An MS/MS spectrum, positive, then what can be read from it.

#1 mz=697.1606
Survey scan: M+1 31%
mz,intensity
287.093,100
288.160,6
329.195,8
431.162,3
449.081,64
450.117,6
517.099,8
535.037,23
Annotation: C30H33O19+; most likely C30H32O19 as [M+H]+. No structure assigned. This scan alone may not settle the call. Eluted at 2278 s. CE 35.
Ranked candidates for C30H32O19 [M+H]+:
0.13 Kaempferol 3-(6''-malonylglucoside)-7-glucoside, O=C(O)CC(=O)OCC1OC(Oc2c(-c3ccc(O)cc3)oc3cc(OC4OC(CO)C(O)C(O)C4O)cc(O)c3c2=O)C(O)C(O)C1O
0.87 not listed

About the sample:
Listed for the study as a whole: Petroselinum crispum, blank sample
MS platform: LTQ-FT (Thermo Fisher Scientific)
Sample: organism: Petroselinum crispum; treatment: greenhouse grown, 34S labeled; cultivar: Paramount; tissue: shoot
Dataset: LC-MS analysis of parsley
